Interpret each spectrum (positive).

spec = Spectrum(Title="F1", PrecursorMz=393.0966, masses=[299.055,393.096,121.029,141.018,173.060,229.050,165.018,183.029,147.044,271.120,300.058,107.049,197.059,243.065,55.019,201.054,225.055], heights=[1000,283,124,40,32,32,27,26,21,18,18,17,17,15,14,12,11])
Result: Composition C22H17O7+; not identified further. Energy setting: 27.5.

spec = Spectrum(Title="F2", PrecursorMz=396.2378, masses=[107.049,272.185,228.159,378.228,210.149,62.061,246.170,258.170,211.133,362.979,70.066,254.175,72.045,81.071,79.055,100.076,93.070,290.195,67.055,95.086,81.034,193.122,273.131,182.153,55.055,97.065,344.970,91.055,273.188,390.977,95.049,108.053,98.060,83.050,121.065,121.101], heights=[1000,874,426,310,215,160,119,112,103,90,84,84,74,66,58,54,52,52,48,48,47,44,44,43,42,41,41,37,36,36,32,30,29,28,28,28], label=["C7H7O+","C14H26NO4+","C12H22NO3+","C21H32NO5+","C12H20NO2+","C2H8NO+","C12H24NO4+","C13H24NO4+","C12H19O3+","","C4H8N+","C14H24NO3+","C3H6NO+","C6H9+","C6H7+","C5H10NO+","C7H9+","","C5H7+","C7H11+","C5H5O+","C12H17O2+","","C11H20NO+","C4H7+","C6H9O+","","","","","","","","","",""])
Result: C21H34NO6+; most likely C21H33NO6 as [M+H]+. No structure assigned. (p = 0.85). Energy setting: 27.5.

spec = Spectrum(Title="F3", PrecursorMz=392.2098, masses=[119.016,208.064,122.027,392.210,374.199,356.188,95.050,87.045,338.178,149.096,191.037,71.050,131.086,217.159,93.070,91.022,190.053,105.070,76.022,107.086,88.022,145.101,235.169,121.101,101.006,107.050,100.022,145.032,70.066,73.011,88.040,95.086,143.107,198.058,147.117,105.001], heights=[1000,636,471,248,204,190,164,159,146,140,128,105,90,89,88,87,81,80,75,75,74,74,71,65,61,59,58,55,54,52,52,52,51,51,49,47], label=["C4H7O2S+","C7H14NO4S+","C3H8NO2S+","C18H34NO6S+ precursor","C18H32NO5S+","","C6H7O+","C4H7O2+","","C10H13O+","","C4H7O+","C10H11+","C15H21O+","C7H9+","C3H7OS+","C7H12NO3S+","C8H9+","C2H6NS+","C8H11+","C3H6NS+","C11H13+","C15H23O2+","C9H13+","C4H5OS+","C7H7O+","C4H6NS+","C6H9O2S+","C4H8N+","C3H5S+","C3H6NO2+","C7H11+","C8H15O2+","","C11H15+","C3H5O2S+"])
Result: C18H34NO6S+; most likely C18H33NO6S as [M+H]+. No structure assigned. (p = 0.83). Energy setting: 27.5.

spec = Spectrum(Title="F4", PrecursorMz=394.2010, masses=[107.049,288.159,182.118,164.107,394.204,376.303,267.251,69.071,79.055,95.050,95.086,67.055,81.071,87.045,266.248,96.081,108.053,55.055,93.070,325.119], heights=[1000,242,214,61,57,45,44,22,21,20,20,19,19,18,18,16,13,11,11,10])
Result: Fragments with one fitting formula: 164.107 C10H14NO+, 107.049 C7H7O+. Energy setting: 27.5.

spec = Spectrum(Title="F5", PrecursorMz=396.1681, masses=[69.071,396.168,348.147,124.087,197.073,378.158,57.071,136.087,154.097,141.010,129.010,115.076,126.994,155.026,96.056,250.155,67.055,81.070,268.165,70.041,220.144,238.155,95.086,164.082,55.055,121.064,79.055,93.070,109.101,70.078,91.055,349.166,106.050,107.086,100.051,56.965], heights=[1000,869,563,543,477,393,289,266,191,178,156,91,79,77,68,65,61,61,57,56,50,50,48,46,43,39,38,37,36,32,32,32,31,31,30,29], label=["C5H9+","C19H27ClN3O4+ precursor","","C6H10N3+","C11H14ClO+","C19H25ClN3O3+","C4H9+","C7H10N3+","C7H12N3O+","C7H6ClO+","C6H6ClO+","C6H11O2+","C6H4ClO+","C8H8ClO+","C4H6N3+","C13H20N3O2+","C5H7+","C6H9+","","","","C12H20N3O2+","C7H11+","C8H10N3O+","C4H7+","","","","","","","","","","",""])
Result: Tentative composition C19H27ClN3O4+. (p = 0.80). Energy setting: 27.5.

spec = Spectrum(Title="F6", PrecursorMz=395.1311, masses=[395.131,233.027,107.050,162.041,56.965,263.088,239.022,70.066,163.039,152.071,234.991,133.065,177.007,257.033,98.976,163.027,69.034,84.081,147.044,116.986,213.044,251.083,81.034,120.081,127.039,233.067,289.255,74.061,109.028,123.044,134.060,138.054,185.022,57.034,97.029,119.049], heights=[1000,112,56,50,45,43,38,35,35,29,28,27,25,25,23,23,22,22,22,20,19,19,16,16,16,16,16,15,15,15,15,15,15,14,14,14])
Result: Fragments with one fitting formula: 162.041 C6H4N5O+, 152.071 C8H10NO2+, 123.044 C7H7O2+, 120.081 C8H10N+, 107.050 C7H7O+, 97.029 C5H5O2+, 84.081 C5H10N+, 81.034 C5H5O+, 70.066 C4H8N+, 69.034 C4H5O+. Formula candidates: C15H19N6O7+ (69% of fragment height). Energy setting: 27.5.

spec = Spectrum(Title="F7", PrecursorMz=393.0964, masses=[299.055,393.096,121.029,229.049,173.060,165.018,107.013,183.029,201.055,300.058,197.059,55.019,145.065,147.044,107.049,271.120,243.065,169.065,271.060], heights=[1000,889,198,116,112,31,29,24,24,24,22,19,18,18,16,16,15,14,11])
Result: Composition C22H17O7+; not identified further. Energy setting: 27.5.

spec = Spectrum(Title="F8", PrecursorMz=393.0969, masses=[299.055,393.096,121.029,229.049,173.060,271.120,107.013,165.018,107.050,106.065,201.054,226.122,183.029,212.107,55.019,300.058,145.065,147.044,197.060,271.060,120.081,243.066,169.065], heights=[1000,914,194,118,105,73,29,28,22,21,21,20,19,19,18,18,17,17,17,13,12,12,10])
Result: Composition C22H17O7+; not identified further. Energy setting: 27.5.

spec = Spectrum(Title="F9", PrecursorMz=392.2098, masses=[119.016,208.064,122.027,356.189,107.050,147.044,374.199,392.211,87.045,70.066,338.179,149.096,217.159,91.055,95.049,71.050,93.070,119.049,102.055,131.085,107.086,191.037,105.070,235.170,146.027,91.022,218.974,88.022,101.006,76.022,145.101,125.096,190.053,100.022,67.055,143.107], heights=[1000,762,507,313,290,272,235,230,210,209,206,161,137,132,130,124,123,119,116,115,114,112,108,100,95,94,91,86,81,80,79,78,78,76,73,72], label=["C4H7O2S+","C7H14NO4S+","C3H8NO2S+","C18H30NO4S+","C7H7O+","C9H7O2+","C18H32NO5S+","C18H34NO6S+ precursor","C4H7O2+","C4H8N+","C18H28NO3S+","C10H13O+","C15H21O+","C7H7+","C6H7O+","C4H7O+","C7H9+","C8H7O+","C4H8NO2+","C10H11+","C8H11+","","C8H9+","C15H23O2+","C5H8NO2S+","C3H7OS+","","C3H6NS+","C4H5OS+","C2H6NS+","C11H13+","C8H13O+","C7H12NO3S+","C4H6NS+","C5H7+","C8H15O2+"])
Result: C18H34NO6S+; most likely C18H33NO6S as [M+H]+. No structure assigned. (p = 0.82). Energy setting: 27.5.

spec = Spectrum(Title="F10", PrecursorMz=398.2018, masses=[85.029,180.088,117.055,107.049,71.050,170.092,99.044,85.065,145.049,70.066,109.076,135.065,126.103,97.029,97.076,69.034,96.069,127.039,136.061,201.112,147.044,179.049,84.081,91.055,57.034,81.034,119.050,95.061,188.071,84.045,97.065,160.076,206.082,61.029,129.102,76.022], heights=[1000,703,687,670,472,404,376,335,335,298,297,282,279,270,249,230,227,218,192,190,188,130,121,117,108,108,108,106,106,103,99,92,91,81,78,75], label=["C4H5O2+","C6H14NO5+","C5H9O3+","C7H7O+","C4H7O+","","C5H7O2+","C5H9O+","C6H9O4+","C4H8N+","","C5H11O4+","","C5H5O2+","","C4H5O+","","C6H7O3+","C4H10NO4+","C10H17O4+","C9H7O2+","","C5H10N+","C7H7+","C3H5O+","C5H5O+","C8H7O+","","C11H10NO2+","C4H6NO+","C6H9O+","C10H10NO+","C11H12NO3+","C2H5O2+","",""])
Result: Tentative composition C16H32NO10+. (p = 0.81). Energy setting: 27.5.

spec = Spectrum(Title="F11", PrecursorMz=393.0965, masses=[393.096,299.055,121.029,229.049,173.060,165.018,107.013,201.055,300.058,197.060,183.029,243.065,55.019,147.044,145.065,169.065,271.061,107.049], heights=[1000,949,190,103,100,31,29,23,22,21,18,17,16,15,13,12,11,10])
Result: Composition C22H17O7+; not identified further. Energy setting: 27.5.

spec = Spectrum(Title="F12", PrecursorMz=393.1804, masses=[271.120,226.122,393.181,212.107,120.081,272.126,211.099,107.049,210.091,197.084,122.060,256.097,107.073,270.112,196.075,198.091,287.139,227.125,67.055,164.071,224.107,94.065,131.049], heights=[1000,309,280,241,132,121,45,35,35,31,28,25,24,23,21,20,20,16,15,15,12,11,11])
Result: Fragments with one fitting formula: 120.081 C8H10N+. Formula candidates: C15H29N4O6S+ (95% of fragment height). Energy setting: 27.5.

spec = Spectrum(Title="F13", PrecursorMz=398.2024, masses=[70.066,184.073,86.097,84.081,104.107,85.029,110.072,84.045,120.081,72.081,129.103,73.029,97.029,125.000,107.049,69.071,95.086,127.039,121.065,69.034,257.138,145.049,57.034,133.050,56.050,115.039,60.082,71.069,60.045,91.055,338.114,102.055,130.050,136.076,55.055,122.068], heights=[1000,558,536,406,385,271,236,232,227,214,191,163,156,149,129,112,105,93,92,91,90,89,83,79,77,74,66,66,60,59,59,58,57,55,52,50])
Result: Fragments with one fitting formula: 136.076 C8H10NO+, 133.050 C5H9O4+, 130.050 C5H8NO3+, 129.103 C6H13N2O+, 127.039 C6H7O3+, 121.065 C8H9O+, 120.081 C8H10N+, 115.039 C5H7O3+, 110.072 C5H8N3+, 107.049 C7H7O+, 104.107 C5H14NO+, 102.055 C4H8NO2+, 97.029 C5H5O2+, 95.086 C7H11+, 91.055 C7H7+, 86.097 C5H12N+, 85.029 C4H5O2+, 84.081 C5H10N+, 84.045 C4H6NO+, 73.029 C3H5O2+, 72.081 C4H10N+, 69.071 C5H9+. Energy setting: 27.5.

spec = Spectrum(Title="F14", PrecursorMz=392.1731, masses=[392.173,306.100,70.041,57.071,110.035,347.152,69.071,267.042,323.104,81.071,141.010,169.042,95.049,79.055,129.010,180.114,127.039,305.131,98.097,152.118,83.050,70.915,93.070,195.021,264.079,111.081,181.086,249.043,67.055,125.015,169.005,197.073,264.171,108.081,112.008,135.117], heights=[1000,240,223,208,86,64,56,47,46,41,35,28,26,25,23,21,20,20,16,16,15,14,14,14,14,13,12,12,11,11,11,11,11,10,10,10], label=["C20H27ClN3O3+ precursor","","","C4H9+","C4H4N3O+","C19H24ClN2O2+","C5H9+","C11H10ClN3O3+•","C15H18ClN3O3+•","C6H9+","C7H6ClO+","C9H10ClO+","C6H7O+","C6H7+","C6H6ClO+","C9H14N3O+","C6H7O3+","C18H22ClO2+","C6H12N+","C8H14N3+","C5H7O+","","C7H9+","C10H8ClO2+","C14H15ClNO2+","C7H11O+","C10H13O3+","C12H10ClN2O2+","C5H7+","C7H6Cl+","C8H6ClO2+","C11H14ClO+","C14H22N3O2+","C7H10N+","","C10H15+"])
Result: C20H27ClN3O3+; most likely C20H26ClN3O3 as [M+H]+. No structure assigned. (p = 0.78). Energy setting: 27.5.

spec = Spectrum(Title="F15", PrecursorMz=392.1731, masses=[392.173,306.100,57.071,70.041,110.035,323.104,69.071,267.041,141.010,81.071,169.041,127.039,347.152,181.086,197.073,169.005,83.050,95.049,79.055,129.010,195.021,138.994,128.003,67.055,83.086,93.070,285.101,109.065,69.034,91.055,99.044,112.008,55.055,98.985,111.080,207.057], heights=[1000,352,310,302,109,101,100,91,68,62,52,47,32,31,31,29,27,27,26,25,24,20,19,18,18,18,18,17,16,15,15,15,14,14,14,14], label=["C20H27ClN3O3+ precursor","","C4H9+","","C4H4N3O+","C15H18ClN3O3+•","C5H9+","C11H10ClN3O3+•","C7H6ClO+","C6H9+","C9H10ClO+","C6H7O3+","C19H24ClN2O2+","C10H13O3+","C11H14ClO+","C8H6ClO2+","C5H7O+","C6H7O+","C6H7+","C6H6ClO+","C10H8ClO2+","C7H4ClO+","","C5H7+","C6H11+","C7H9+","C13H18ClN2O3+","C7H9O+","C4H5O+","C7H7+","C5H7O2+","","","","",""])
Result: C20H27ClN3O3+; most likely C20H26ClN3O3 as [M+H]+. No structure assigned. (p = 0.78). Energy setting: 27.5.

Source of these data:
Source given for the study: Cucurbita moschata
Mass spectrometer: Q Exactive
Dataset: Reference metabolome of Cucurbita moschata, several tissues, redundant spectra removed
